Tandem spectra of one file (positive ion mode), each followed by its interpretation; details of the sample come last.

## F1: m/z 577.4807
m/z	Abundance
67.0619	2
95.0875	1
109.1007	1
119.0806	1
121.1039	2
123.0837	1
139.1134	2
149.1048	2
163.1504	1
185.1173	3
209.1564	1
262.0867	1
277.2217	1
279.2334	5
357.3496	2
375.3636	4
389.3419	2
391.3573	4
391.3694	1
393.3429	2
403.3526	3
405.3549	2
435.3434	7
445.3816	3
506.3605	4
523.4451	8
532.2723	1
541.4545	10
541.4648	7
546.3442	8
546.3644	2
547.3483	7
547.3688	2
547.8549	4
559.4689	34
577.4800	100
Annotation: Tentative composition C36H65O5+. This spectrum alone may not be enough to confirm it. Retention 2.4 min.

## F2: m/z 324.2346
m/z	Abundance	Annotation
55.0591	1
69.0708	2	C5H9+
83.0877	2
95.0832	2
112.0765	21	C6H10NO+
123.1170	7	C9H15+
146.0629	18	C6H12NOS+ (loss of C13H22)
146.0807	3
179.1857	1
186.0930	3
324.2366	100	C19H34NOS+ (precursor)
Annotation: Tentative composition C19H34NOS+. Estimated probability 0.51. Retention 3.5 min.

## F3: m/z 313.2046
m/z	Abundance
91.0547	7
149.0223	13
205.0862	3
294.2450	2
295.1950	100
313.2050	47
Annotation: Losses from the precursor: H2O to 295.1950. Small ions: 91.0547 C7H7+. Formula candidates: C16H30N2O2P+ 0.33. Retention 2.2 min.

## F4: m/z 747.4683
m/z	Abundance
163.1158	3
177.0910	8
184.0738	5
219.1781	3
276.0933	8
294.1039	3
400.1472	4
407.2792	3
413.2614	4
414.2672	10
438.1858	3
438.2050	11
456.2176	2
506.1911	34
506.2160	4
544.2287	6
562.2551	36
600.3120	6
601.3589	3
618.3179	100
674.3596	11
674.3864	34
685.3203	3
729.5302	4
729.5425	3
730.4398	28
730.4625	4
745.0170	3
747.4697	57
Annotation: Formula candidates: C43H63N4O7+ 0.24. Retention 3.6 min.

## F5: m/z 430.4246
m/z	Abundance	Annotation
57.0730	3
69.0728	2
71.0870	5
109.1047	4
149.1315	14
151.1488	3
163.1521	10
165.1620	7
171.1410	9
185.1504	8
191.1843	4
199.1735	8
209.1899	8	C14H25O+
219.2123	3
223.1989	6
227.2004	6	C14H27O2+
233.2354	15
251.2327	2
265.2515	17
283.2677	12
293.2850	7
298.3110	10	C19H40NO+ (loss of C7H16O2)
321.3160	5
325.3054	10
359.3696	40	C26H47+ (loss of H9NO3)
377.3792	61	C26H49O+ (loss of 2 H2O + NH3)
377.3976	13
395.3636	11
395.3905	100	C26H51O2+ (loss of H2O + NH3)
395.4224	8
430.4232	13	C26H56NO3+ (precursor)
Annotation: Tentative composition C26H56NO3+. Estimated probability 0.78. Retention 3.7 min.

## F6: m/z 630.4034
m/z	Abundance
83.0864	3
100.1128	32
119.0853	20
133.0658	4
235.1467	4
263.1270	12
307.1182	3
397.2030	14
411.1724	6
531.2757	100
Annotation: Small ions: 119.0853 C9H11+, 100.1128 C6H14N+. Retention 2.9 min.

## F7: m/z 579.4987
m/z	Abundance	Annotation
244.1905	6
279.2277	2
336.3220	7
403.3530	2
419.3495	4
421.3625	6
433.3661	6	C28H49O3+ (loss of C8H18O2)
435.3963	1
437.3687	1
467.1215	6
519.2892	7
543.4607	9
543.4951	4
561.4877	57	C36H65O4+ (loss of H2O)
562.4990	1
579.4979	100	C36H67O5+ (precursor)
Annotation: Tentative composition C36H67O5+. Estimated probability 0.77. Retention 3.8 min.

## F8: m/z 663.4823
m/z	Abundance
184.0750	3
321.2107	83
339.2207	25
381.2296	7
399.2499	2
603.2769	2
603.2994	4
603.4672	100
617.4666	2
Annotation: Tentative composition C37H68NaO8+. Another ion of the same compound would help confirm this. Retention 2.6 min.

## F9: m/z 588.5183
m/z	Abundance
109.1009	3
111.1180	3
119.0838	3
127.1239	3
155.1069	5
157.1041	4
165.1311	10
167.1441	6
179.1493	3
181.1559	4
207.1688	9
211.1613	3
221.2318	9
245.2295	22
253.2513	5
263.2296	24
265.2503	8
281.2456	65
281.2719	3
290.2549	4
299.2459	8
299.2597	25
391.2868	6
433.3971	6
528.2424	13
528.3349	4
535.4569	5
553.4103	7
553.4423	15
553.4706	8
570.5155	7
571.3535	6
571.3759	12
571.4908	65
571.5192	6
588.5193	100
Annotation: Tentative composition C34H70NO6+. Retention 3.3 min.

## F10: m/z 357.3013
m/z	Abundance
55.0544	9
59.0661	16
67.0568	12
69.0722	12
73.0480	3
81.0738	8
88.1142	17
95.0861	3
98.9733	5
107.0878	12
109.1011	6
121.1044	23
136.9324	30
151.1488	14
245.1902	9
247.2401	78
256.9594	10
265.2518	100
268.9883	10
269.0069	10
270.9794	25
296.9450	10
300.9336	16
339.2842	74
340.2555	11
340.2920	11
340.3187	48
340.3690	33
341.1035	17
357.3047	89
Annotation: Small ions: 151.1488 C11H19+, 109.1011 C8H13+, 55.0544 C4H7+. Retention 3.0 min.

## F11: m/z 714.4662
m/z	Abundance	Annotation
118.0918	1
140.0672	1
184.0731	19	C5H15NO4P+
554.2487	1
654.1143	2
672.1262	4
714.4683	100	C38H69NO9P+ (precursor)
Annotation: Tentative composition C38H69NO9P+. Estimated probability 0.70. Retention 3.0 min.

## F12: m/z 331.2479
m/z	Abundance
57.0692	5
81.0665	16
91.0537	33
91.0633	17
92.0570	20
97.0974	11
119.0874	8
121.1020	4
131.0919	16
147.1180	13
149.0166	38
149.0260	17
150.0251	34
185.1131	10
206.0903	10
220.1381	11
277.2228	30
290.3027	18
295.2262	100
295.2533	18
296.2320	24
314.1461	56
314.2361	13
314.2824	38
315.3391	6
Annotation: Losses from the precursor: 2 H2O to 295.2262. Small ions: 91.0537 C7H7+, 57.0692 C4H9+. Retention 3.2 min.

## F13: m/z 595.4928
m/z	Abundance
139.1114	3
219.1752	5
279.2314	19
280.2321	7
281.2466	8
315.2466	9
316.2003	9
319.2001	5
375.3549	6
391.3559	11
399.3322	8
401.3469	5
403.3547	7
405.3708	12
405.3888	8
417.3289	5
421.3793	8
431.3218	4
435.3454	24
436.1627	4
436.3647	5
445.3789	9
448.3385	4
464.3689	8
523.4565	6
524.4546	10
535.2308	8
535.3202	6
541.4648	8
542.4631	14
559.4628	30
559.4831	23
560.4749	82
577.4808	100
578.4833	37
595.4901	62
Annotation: Composition C36H67O6+; not identified further. A better scan would help confirm this. Retention 2.5 min.

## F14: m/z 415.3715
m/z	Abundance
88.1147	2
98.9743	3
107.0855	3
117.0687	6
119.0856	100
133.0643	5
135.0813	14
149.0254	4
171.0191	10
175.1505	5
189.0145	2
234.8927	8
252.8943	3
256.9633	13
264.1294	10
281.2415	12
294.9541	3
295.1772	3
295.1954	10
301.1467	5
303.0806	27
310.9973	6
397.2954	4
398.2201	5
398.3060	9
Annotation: Small ions: 135.0813 C9H11O+, 119.0856 C9H11+. Retention 2.8 min.

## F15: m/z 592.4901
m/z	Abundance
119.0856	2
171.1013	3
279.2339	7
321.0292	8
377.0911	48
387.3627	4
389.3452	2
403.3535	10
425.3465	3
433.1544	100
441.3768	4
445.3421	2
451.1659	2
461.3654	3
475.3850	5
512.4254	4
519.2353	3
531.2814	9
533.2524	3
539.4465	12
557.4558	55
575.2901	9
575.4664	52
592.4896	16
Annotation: Losses from the precursor: NH3 to 575.4664, H2O + NH3 to 557.4558. Retention 2.9 min.

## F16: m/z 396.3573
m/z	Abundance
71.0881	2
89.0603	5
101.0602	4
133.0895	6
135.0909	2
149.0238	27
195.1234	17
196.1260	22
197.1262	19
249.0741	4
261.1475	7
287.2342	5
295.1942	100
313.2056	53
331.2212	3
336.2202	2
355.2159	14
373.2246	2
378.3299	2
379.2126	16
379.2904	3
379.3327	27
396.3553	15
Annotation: Losses from the precursor: NH3 to 379.3327. Small ions: 89.0603 C4H9O2+. Retention 2.2 min.

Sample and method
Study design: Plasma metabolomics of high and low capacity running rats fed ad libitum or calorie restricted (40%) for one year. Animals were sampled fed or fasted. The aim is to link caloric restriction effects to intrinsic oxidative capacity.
Run type: pooled QC
Method: reversed phase LC-QTOF
Dataset: Metabolomics Workbench ST000758 - GNPS - Effects of caloric restriction in HCR/LCR rats
